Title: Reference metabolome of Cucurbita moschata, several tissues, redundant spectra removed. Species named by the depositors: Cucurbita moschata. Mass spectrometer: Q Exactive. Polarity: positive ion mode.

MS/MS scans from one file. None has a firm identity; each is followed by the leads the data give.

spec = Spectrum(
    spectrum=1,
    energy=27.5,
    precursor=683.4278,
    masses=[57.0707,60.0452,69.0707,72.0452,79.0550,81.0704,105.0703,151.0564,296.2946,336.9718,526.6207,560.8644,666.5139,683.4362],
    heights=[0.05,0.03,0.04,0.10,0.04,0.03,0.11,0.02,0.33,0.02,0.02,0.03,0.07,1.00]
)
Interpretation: Low-mass fragments fit 105.0703 C8H9+, 81.0704 C6H9+.

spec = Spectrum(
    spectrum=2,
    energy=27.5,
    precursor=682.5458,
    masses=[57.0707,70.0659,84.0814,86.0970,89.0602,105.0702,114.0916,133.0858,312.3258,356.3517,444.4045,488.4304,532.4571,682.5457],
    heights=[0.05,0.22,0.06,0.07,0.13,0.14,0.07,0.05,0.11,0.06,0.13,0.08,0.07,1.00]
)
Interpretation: Low-mass fragments fit 133.0858 C6H13O3+, 114.0916 C6H12NO+, 105.0702 C8H9+, 89.0602 C4H9O2+, 86.0970 C5H12N+, 84.0814 C5H10N+.

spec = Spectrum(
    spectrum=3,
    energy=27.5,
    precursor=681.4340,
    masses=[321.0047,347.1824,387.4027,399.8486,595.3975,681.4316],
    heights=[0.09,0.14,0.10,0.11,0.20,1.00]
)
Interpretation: Tentative composition C39H62NaO8+.

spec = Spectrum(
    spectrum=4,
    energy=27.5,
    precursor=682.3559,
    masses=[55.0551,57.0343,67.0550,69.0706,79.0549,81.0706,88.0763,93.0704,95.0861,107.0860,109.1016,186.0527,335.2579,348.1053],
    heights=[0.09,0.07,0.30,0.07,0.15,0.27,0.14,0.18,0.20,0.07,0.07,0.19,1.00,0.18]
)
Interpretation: Low-mass fragments fit 109.1016 C8H13+, 107.0860 C8H11+, 95.0861 C7H11+, 93.0704 C7H9+, 88.0763 C4H10NO+, 81.0706 C6H9+, 79.0549 C6H7+.

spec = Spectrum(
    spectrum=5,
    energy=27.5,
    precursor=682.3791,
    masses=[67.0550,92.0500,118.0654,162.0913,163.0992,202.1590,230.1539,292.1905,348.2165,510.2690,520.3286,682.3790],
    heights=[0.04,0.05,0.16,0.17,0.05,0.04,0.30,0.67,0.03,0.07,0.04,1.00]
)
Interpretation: Low-mass fragments fit 162.0913 C10H12NO+, 118.0654 C8H8N+, 92.0500 C6H6N+.

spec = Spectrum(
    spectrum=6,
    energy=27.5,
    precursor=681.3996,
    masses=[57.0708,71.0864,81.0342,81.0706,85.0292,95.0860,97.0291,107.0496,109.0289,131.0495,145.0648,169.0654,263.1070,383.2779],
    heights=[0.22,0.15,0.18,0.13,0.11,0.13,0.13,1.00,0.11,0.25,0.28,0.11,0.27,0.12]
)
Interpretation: Low-mass fragments fit 145.0648 C10H9O+, 109.0289 C6H5O2+, 107.0496 C7H7O+, 97.0291 C5H5O2+, 95.0860 C7H11+, 85.0292 C4H5O2+, 81.0706 C6H9+, 81.0342 C5H5O+. Candidate ion formulas, none certain: C40H57O9+ (78% of fragment height). The first would be C40H56O9 as [M+H]+.

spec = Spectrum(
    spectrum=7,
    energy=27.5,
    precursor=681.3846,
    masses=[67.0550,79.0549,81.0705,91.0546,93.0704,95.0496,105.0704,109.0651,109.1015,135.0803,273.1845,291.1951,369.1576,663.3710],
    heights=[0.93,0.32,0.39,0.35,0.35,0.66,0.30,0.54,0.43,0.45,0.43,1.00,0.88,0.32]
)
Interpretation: C36H57O12+; most likely C36H56O12 as [M+H]+. No structure assigned.

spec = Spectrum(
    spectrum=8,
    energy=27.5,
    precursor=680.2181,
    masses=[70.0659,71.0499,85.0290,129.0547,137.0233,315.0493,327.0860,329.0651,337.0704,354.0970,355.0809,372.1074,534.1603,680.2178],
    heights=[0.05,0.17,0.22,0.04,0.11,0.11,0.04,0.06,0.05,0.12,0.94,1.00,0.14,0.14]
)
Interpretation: Mass differences fit C6H10O4 to 534.1603. C31H38NO16+; most likely C31H37NO16 as [M+H]+. No structure assigned.

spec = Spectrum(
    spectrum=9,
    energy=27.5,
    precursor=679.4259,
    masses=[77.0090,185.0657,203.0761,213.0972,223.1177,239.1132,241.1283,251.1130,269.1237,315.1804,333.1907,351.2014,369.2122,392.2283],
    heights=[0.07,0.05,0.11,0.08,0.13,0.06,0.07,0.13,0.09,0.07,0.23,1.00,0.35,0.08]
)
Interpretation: Candidate ion formulas, none certain: C34H63O13+ (81% of fragment height). The first would be C34H62O13 as [M+H]+.

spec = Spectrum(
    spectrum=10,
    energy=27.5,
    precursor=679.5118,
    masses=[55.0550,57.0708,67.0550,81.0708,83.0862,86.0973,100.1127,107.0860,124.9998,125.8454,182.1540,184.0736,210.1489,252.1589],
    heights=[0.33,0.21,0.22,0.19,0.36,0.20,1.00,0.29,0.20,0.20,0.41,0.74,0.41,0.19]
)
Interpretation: Low-mass fragments fit 107.0860 C8H11+, 100.1127 C6H14N+, 83.0862 C6H11+.

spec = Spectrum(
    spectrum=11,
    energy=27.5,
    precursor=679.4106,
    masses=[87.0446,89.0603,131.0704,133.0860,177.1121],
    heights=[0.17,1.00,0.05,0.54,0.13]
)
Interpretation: [M+H]+ of C30H62O16, probably HO-PEG15-OH, OCCOCCOCCOCCOCCOCCOCCOCCOCCOCCOCCOCCOCCOCCOCCO. Likely class: Organooxygen compounds.
Possible structures for C30H62O16 [M+H]+ (probability): HO-PEG15-OH, OCCOCCOCCOCCOCCOCCOCCOCCOCCOCCOCCOCCOCCOCCOCCO (86%); something else (14%)

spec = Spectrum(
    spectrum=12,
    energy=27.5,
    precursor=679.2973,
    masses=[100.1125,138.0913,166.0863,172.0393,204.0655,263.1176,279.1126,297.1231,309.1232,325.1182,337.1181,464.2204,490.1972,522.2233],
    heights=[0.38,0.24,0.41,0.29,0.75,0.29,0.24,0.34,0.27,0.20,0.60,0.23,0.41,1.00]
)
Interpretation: [M+H]+ of C35H42N4O10; a weak lead is Hv-NCC-1, COC(=O)C1C(=O)c2c([nH]c(Cc3[nH]c(C=O)c(C)c3CCO)c2C)C1c1[nH]c(CC2NC(=O)C(C(O)CO)=C2C)c(C)c1CCC(=O)O or something close to it. Likely class: Tetrapyrroles and derivatives.
Possible structures for C35H42N4O10 [M+H]+ (probability): Hv-NCC-1, COC(=O)C1C(=O)c2c([nH]c(Cc3[nH]c(C=O)c(C)c3CCO)c2C)C1c1[nH]c(CC2NC(=O)C(C(O)CO)=C2C)c(C)c1CCC(=O)O (33%); something else (67%)

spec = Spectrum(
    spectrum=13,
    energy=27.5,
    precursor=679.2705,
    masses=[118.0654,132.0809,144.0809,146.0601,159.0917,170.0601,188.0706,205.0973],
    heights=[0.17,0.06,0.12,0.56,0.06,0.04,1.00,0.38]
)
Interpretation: Low-mass fragments fit 159.0917 C10H11N2+, 146.0601 C9H8NO+, 144.0809 C10H10N+, 132.0809 C9H10N+, 118.0654 C8H8N+. Candidate ion formulas, none certain: C32H43N2O14+ (96% of fragment height).

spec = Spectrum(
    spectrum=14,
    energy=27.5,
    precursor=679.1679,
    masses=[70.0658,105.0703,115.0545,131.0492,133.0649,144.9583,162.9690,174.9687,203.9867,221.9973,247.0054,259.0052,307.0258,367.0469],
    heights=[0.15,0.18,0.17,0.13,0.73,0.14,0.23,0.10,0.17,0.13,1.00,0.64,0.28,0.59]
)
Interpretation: Low-mass fragments fit 131.0492 C9H7O+, 115.0545 C9H7+, 105.0703 C8H9+, 70.0658 C4H8N+.

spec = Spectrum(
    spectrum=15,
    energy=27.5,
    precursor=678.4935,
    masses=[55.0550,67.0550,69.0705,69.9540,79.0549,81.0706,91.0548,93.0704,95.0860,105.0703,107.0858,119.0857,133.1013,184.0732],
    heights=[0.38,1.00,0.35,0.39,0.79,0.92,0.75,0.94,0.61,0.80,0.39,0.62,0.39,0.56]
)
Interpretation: Low-mass fragments fit 133.1013 C10H13+, 119.0857 C9H11+, 105.0703 C8H9+, 95.0860 C7H11+, 93.0704 C7H9+, 91.0548 C7H7+, 81.0706 C6H9+, 79.0549 C6H7+.

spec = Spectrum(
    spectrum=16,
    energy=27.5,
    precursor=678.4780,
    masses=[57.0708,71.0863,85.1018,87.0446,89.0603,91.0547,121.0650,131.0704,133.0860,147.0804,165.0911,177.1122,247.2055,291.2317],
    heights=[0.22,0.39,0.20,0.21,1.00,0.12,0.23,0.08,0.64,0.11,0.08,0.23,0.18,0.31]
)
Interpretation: [M+NH4]+ of C35H64O11; a weak lead is CCCCCCCCCc1ccc(OCCOCCOCCOCCOCCOCCOCCOCCOCCOCCO)cc1 or something close to it.
Possible structures for C35H64O11 [M+NH4]+ (probability): CCCCCCCCCc1ccc(OCCOCCOCCOCCOCCOCCOCCOCCOCCOCCO)cc1 (18%); CCCCCCC(C)(C)c1ccc(OCCOCCOCCOCCOCCOCCOCCOCCOCCOCCO)cc1 (14%); CC(C)CC(C)CC(C)c1ccc(OCCOCCOCCOCCOCCOCCOCCOCCOCCOCCO)cc1 (6%); something else (62%)

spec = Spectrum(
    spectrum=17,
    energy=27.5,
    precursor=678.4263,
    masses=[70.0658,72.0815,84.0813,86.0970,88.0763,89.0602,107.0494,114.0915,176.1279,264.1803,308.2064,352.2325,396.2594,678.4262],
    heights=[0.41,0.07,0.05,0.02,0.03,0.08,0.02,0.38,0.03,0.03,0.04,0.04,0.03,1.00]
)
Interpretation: Tentative composition C30H64NO15+.
Possible structures for C30H63NO15 [M+H]+ (probability): OCCOCCOCCOCCOCCOCCOCCNCCOCCOCCOCCOCCOCCOCCOCCO (12%); OCCOCCOCCOCCOCCN(CCOCCOCCOCCOCCO)CCOCCOCCOCCOCCO (in silico) (3%); something else (85%)

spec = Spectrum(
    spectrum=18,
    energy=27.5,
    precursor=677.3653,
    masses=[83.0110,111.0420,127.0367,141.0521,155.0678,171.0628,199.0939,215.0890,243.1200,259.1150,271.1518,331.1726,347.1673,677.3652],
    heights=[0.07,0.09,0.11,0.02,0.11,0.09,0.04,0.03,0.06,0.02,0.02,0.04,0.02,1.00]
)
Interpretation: Candidate ion formulas, none certain: C38H52F3O7+ (100% of fragment height).

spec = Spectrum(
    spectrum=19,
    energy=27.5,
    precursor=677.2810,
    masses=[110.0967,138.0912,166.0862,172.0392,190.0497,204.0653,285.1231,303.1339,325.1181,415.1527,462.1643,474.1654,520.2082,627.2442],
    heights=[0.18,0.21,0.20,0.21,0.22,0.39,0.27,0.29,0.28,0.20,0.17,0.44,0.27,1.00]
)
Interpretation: C35H41N4O10+; most likely C35H40N4O10 as [M+H]+. No structure assigned. Likely class: Tetrapyrroles and derivatives.

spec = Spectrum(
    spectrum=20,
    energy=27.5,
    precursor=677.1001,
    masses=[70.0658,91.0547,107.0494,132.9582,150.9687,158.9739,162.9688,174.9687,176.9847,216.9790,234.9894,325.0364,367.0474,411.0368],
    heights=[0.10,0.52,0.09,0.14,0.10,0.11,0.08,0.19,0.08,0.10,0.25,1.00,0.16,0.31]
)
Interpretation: Low-mass fragments fit 107.0494 C7H7O+, 91.0547 C7H7+, 70.0658 C4H8N+.

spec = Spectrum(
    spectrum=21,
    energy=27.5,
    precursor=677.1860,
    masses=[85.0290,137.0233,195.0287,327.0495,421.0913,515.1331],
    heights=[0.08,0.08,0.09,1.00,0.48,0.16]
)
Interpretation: Low-mass fragments fit 137.0233 C7H5O3+, 85.0290 C4H5O2+.

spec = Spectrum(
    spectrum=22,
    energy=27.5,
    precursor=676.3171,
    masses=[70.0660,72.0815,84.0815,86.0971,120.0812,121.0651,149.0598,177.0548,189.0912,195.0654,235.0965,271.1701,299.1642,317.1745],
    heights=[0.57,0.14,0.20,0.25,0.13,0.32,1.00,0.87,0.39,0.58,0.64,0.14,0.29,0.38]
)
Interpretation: Low-mass fragments fit 121.0651 C8H9O+, 120.0812 C8H10N+, 86.0971 C5H12N+, 84.0815 C5H10N+.

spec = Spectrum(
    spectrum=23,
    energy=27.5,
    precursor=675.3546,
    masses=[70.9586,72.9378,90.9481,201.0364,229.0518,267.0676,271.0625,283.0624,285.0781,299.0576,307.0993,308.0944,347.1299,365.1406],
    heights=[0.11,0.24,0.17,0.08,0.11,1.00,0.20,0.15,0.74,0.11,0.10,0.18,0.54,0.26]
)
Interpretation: Not annotated.

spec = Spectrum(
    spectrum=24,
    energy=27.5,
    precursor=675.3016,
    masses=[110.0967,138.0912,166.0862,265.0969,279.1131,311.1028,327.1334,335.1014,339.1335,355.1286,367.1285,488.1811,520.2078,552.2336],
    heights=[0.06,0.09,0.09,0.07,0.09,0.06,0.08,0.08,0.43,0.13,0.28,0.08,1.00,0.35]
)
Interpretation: C36H43N4O9+; most likely C36H42N4O9 as [M+H]+. No structure assigned.

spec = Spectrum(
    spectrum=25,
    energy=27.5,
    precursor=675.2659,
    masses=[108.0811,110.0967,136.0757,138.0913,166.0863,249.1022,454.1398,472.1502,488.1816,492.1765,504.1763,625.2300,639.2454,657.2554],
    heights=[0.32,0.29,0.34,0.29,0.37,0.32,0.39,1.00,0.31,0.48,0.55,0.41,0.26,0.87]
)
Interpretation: Mass differences fit 2 H2O to 639.2454. C35H39N4O10+; most likely C35H38N4O10 as [M+H]+. No structure assigned. Likely class: Tetrapyrroles and derivatives.

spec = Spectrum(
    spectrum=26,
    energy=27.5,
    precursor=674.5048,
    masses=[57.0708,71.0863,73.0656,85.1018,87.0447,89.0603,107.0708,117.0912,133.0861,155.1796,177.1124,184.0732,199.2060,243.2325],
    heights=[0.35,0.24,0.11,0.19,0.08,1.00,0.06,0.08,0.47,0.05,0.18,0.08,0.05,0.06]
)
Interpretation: [M+NH4]+ of C33H68O12; a weak lead is CCCCCCCCCCCOCCOCCOCCOCCOCCOCCOCCOCCOCCOCCOCCO or something close to it. Likely class: Organooxygen compounds.
Possible structures for C33H68O12 [M+NH4]+ (probability): CCCCCCCCCCCOCCOCCOCCOCCOCCOCCOCCOCCOCCOCCOCCO (65%); something else (35%)

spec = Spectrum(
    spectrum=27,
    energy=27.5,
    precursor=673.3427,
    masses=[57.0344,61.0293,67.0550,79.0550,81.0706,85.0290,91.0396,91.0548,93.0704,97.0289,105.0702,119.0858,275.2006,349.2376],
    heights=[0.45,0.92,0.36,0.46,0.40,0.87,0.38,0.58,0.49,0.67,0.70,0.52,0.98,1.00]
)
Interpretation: Mass differences fit C12H20O10 to 349.2376. Low-mass fragments fit 119.0858 C9H11+, 105.0702 C8H9+, 97.0289 C5H5O2+, 93.0704 C7H9+, 91.0548 C7H7+, 91.0396 C3H7O3+, 85.0290 C4H5O2+, 81.0706 C6H9+.

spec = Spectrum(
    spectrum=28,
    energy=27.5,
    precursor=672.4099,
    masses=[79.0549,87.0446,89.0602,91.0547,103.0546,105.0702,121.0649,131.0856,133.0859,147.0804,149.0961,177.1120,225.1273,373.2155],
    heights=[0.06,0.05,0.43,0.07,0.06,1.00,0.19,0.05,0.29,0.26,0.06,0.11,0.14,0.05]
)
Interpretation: C38H58NO9+; most likely C38H54O9 as [M+NH4]+. No structure assigned.
Possible structures for C38H54O9 [M+NH4]+ (probability): CC(OCCOCCOCCOCCOCCOCCOCCOCCOc1ccc(C(C)c2ccccc2)cc1)c1ccccc1 (in silico) (15%); something else (85%)

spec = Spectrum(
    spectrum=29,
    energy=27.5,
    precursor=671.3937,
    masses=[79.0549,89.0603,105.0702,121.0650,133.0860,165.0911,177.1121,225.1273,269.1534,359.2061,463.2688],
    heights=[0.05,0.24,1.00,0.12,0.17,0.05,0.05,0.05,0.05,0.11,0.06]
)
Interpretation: Low-mass fragments fit 133.0860 C6H13O3+, 121.0650 C8H9O+, 105.0702 C8H9+, 89.0603 C4H9O2+.
